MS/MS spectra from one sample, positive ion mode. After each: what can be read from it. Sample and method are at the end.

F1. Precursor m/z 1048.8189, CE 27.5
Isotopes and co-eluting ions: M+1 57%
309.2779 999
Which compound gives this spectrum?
C58H114NO14+; most likely C58H110O14 as [M+NH4]+. No structure assigned. Confidence 0.86. RT = 1138 s.
Possible structures for C58H110O14 [M+NH4]+ (probability): 20% CCCCCCCCC=CCCCCCCCC(=O)OCCOCCOCCOCCOCCOCCOCCOCCOCCOCCOCCOC(=O)CCCCCCCC=CCCCCCCCC (in silico); 80% not listed
Fragment ions: 309.2779 C20H37O2+

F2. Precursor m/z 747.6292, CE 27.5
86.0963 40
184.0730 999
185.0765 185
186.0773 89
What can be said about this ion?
A weak lead: SM 37:1;O2, C42H85N2O6P, [M+H]+. The selected precursor is its M+2 isotope peak. Confidence 0.70. The spectrum may be mixed. RT = 1143 s

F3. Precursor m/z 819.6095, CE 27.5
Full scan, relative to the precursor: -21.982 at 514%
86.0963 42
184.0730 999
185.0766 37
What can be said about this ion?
Likely the lipid PC O-40:7 (C48H84NO7P, [M+H]+). The selected precursor is its M+1 isotope peak. Confidence 0.73. RT = 1143 s

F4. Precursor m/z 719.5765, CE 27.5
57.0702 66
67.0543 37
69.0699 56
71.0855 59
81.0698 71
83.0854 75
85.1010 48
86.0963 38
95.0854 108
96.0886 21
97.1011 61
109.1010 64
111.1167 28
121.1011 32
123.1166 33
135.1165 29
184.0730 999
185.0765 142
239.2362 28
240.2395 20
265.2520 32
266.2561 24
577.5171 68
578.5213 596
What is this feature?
Likely the lipid PC O-32:1 (C40H80NO7P, [M+H]+). The selected precursor is its M+1 isotope peak. Confidence 0.85. The spectrum may be mixed. RT = 1137 s

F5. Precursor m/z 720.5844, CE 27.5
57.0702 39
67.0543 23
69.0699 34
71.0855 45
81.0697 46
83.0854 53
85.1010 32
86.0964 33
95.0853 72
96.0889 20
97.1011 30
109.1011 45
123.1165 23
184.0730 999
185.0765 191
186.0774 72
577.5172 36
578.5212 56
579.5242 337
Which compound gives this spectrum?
Low-mass fragments fit 95.0853 C7H11+, 83.0854 C6H11+. The spectrum may be mixed. RT = 1138 s

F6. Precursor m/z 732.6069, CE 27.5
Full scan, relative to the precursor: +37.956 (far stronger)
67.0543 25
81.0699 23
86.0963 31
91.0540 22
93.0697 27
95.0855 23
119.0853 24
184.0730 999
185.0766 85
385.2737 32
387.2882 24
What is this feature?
Ion formula C41H84N2O6P+; adduct and structure open. Likely class: Sphingolipids. The selected precursor is its M+1 isotope peak. Confidence 0.98. RT = 1142 s

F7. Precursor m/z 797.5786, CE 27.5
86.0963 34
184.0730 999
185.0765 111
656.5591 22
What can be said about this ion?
Likely the lipid PC 36:5 (C44H78NO8P, [M+NH4]+). Confidence 0.75. The spectrum may be mixed. RT = 1142 s

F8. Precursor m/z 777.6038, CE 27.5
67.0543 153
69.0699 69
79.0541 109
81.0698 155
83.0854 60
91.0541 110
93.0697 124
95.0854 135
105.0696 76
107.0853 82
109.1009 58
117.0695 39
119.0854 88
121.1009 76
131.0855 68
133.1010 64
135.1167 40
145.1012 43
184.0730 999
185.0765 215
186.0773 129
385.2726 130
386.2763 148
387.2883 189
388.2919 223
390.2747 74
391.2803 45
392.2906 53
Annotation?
Low-mass fragments fit 133.1010 C10H13+, 131.0855 C10H11+, 121.1009 C9H13+, 119.0854 C9H11+, 109.1009 C8H13+, 107.0853 C8H11+, 105.0696 C8H9+, 95.0854 C7H11+, 93.0697 C7H9+, 91.0541 C7H7+, 83.0854 C6H11+, 81.0698 C6H9+, 79.0541 C6H7+, 69.0699 C5H9+, 67.0543 C5H7+. The spectrum may be mixed. RT = 1139 s

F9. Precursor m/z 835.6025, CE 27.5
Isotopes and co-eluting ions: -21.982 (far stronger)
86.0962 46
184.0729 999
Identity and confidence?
[M+H]+ of PC 40:6, C48H84NO8P. The selected precursor is its M+1 isotope peak. Confidence 0.91. RT = 1141 s

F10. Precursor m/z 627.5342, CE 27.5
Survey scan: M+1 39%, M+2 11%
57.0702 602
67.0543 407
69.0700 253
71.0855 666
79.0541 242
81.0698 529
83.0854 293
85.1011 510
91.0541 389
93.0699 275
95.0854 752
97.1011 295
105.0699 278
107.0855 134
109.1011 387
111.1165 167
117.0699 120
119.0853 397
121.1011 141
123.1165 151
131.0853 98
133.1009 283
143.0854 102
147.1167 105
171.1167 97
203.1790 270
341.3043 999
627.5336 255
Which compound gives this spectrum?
Best ion formula, uncertain: C41H71O4+. Confidence 0.51. RT = 1142 s.
Fragment ions: 57.0702 C4H9+; 67.0543 C5H7+; 69.0700 C5H9+; 71.0855 C5H11+; 79.0541 C6H7+; 81.0698 C6H9+; 83.0854 C6H11+; 85.1011 C6H13+; 91.0541 C7H7+; 93.0699 C7H9+; 95.0854 C7H11+; 97.1011 C7H13+; 105.0699 C8H9+; 107.0855 C8H11+; 109.1011 C8H13+; 111.1165 C8H15+; 117.0699 C9H9+; 119.0853 C9H11+; 121.1011 C9H13+; 123.1165 C9H15+; 131.0853 C10H11+; 133.1009 C10H13+; 143.0854 C11H11+; 147.1167 C11H15+; 171.1167 C13H15+; 203.1790 C15H23+; 341.3043 C21H41O3+; 627.5336 C41H71O4+ (precursor)

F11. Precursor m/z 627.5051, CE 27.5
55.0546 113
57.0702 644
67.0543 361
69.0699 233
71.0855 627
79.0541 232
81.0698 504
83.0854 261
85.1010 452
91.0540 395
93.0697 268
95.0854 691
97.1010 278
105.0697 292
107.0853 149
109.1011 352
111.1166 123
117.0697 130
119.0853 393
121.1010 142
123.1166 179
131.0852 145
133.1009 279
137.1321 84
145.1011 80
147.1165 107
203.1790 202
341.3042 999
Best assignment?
Low-mass fragments fit 147.1165 C11H15+, 145.1011 C11H13+, 137.1321 C10H17+, 133.1009 C10H13+, 131.0852 C10H11+, 123.1166 C9H15+, 121.1010 C9H13+, 119.0853 C9H11+, 117.0697 C9H9+, 111.1166 C8H15+, 109.1011 C8H13+, 107.0853 C8H11+, 105.0697 C8H9+, 97.1010 C7H13+, 95.0854 C7H11+, 93.0697 C7H9+, 91.0540 C7H7+, 85.1010 C6H13+, 83.0854 C6H11+, 81.0698 C6H9+, 79.0541 C6H7+, 71.0855 C5H11+, 69.0699 C5H9+, 67.0543 C5H7+, 57.0702 C4H9+, 55.0546 C4H7+. The spectrum may be mixed. RT = 1142 s

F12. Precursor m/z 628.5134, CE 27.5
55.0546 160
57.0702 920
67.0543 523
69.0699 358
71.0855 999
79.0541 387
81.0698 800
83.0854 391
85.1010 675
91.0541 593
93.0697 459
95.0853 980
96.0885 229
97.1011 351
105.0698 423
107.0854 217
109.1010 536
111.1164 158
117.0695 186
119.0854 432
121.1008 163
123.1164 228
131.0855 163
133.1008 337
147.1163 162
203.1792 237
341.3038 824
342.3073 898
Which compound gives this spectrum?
Candidate ion formulas, none certain: C36H70NO7+, score 0.84. Under C36H70NO7+: peaks explained: 341.3038 C21H41O3+, 203.1792 C15H23+, 147.1163 C11H15+, 133.1008 C10H13+, 131.0855 C10H11+, 123.1164 C9H15+, 121.1008 C9H13+, 119.0854 C9H11+, 117.0695 C9H9+, 111.1164 C8H15+, 109.1010 C8H13+, 107.0854 C8H11+, 105.0698 C8H9+, 97.1011 C7H13+, 95.0853 C7H11+, 93.0697 C7H9+, 91.0541 C7H7+, 85.1010 C6H13+, 83.0854 C6H11+, 81.0698 C6H9+, 79.0541 C6H7+, 71.0855 C5H11+, 69.0699 C5H9+, 67.0543 C5H7+, 57.0702 C4H9+, 55.0546 C4H7+. The spectrum may be mixed. RT = 1138 s

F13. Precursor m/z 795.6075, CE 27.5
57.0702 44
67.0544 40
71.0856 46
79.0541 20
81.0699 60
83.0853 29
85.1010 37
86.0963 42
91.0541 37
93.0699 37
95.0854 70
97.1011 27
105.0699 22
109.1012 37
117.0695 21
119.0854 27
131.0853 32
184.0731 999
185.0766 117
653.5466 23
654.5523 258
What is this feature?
Likely the lipid PC O-38:5 (C46H84NO7P, [M+H]+). The selected precursor is its M+1 isotope peak. Confidence 0.78. The spectrum may be mixed. RT = 1143 s

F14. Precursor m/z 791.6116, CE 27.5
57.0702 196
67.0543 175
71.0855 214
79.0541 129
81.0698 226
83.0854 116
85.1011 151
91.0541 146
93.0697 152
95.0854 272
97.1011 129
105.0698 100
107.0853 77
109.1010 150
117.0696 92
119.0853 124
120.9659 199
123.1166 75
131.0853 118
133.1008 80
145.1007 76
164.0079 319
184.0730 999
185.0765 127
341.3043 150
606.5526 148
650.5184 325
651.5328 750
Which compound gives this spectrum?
Low-mass fragments fit 145.1007 C11H13+, 133.1008 C10H13+, 131.0853 C10H11+, 123.1166 C9H15+, 119.0853 C9H11+, 117.0696 C9H9+, 109.1010 C8H13+, 107.0853 C8H11+, 105.0698 C8H9+, 97.1011 C7H13+, 95.0854 C7H11+, 93.0697 C7H9+, 91.0541 C7H7+, 85.1011 C6H13+, 83.0854 C6H11+, 81.0698 C6H9+, 79.0541 C6H7+, 71.0855 C5H11+, 67.0543 C5H7+, 57.0702 C4H9+. The spectrum may be mixed. RT = 1138 s

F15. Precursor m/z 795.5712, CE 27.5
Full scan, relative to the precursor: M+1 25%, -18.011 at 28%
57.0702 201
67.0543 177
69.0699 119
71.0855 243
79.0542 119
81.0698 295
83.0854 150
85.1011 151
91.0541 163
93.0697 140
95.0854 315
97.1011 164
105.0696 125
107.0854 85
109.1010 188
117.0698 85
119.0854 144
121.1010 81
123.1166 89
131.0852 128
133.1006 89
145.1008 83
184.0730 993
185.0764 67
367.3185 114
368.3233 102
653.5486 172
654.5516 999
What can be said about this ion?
Best ion formula, uncertain: C45H81NO8P+. The selected precursor is its M+1 isotope peak. Confidence 0.81. RT = 1137 s

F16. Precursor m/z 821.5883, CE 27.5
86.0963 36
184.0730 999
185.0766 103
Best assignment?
Best ion formula, uncertain: C47H83NO8P+. The spectrum may be mixed. RT = 1140 s

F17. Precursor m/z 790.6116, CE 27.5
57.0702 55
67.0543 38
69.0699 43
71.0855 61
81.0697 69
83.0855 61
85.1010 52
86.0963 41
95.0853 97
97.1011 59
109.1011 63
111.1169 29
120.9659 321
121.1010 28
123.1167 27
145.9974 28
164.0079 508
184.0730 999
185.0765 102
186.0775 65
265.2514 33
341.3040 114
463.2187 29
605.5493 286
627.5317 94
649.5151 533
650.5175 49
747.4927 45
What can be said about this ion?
Low-mass fragments fit 109.1011 C8H13+, 97.1011 C7H13+, 95.0853 C7H11+, 85.1010 C6H13+, 83.0855 C6H11+, 81.0697 C6H9+, 71.0855 C5H11+, 57.0702 C4H9+. The spectrum may be mixed. RT = 1137 s

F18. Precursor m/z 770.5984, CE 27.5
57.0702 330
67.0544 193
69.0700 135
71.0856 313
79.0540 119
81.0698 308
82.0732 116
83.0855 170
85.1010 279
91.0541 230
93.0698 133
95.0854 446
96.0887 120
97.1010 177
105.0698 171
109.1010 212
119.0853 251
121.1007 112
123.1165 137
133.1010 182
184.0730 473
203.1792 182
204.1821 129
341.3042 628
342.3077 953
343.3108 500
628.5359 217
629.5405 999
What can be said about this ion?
Best ion formula, uncertain: C42H86NNaO7P+. This ion alone may not settle the call. Confidence 0.52. The spectrum may be mixed. RT = 1144 s.
Fragment ions: 57.0702 C4H9+; 67.0544 C5H7+; 69.0700 C5H9+; 71.0856 C5H11+; 79.0540 C6H7+; 81.0698 C6H9+; 83.0855 C6H11+; 85.1010 C6H13+; 91.0541 C7H7+; 93.0698 C7H9+; 95.0854 C7H11+; 97.1010 C7H13+; 105.0698 C8H9+; 109.1010 C8H13+; 119.0853 C9H11+; 121.1007 C9H13+; 123.1165 C9H15+; 133.1010 C10H13+; 203.1792 C15H23+; 341.3042 C21H41O3+

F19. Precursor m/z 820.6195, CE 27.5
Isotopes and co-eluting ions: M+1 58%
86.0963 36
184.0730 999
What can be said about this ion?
Likely the lipid PC O-40:6 (C48H86NO7P, [M+H]+). Confidence 0.87. RT = 1139 s

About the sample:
Instrument: Thermo Q Exactive Orbitrap
Method: positive mode
Run type: pooled QC
Sample metadata: sample source: Heart; chromatography: Reversed phase; Imtakt Cadenza CD-C18 (150 x 2.1mm, 3um); material: Heart; treatment: Control Diet
Dataset: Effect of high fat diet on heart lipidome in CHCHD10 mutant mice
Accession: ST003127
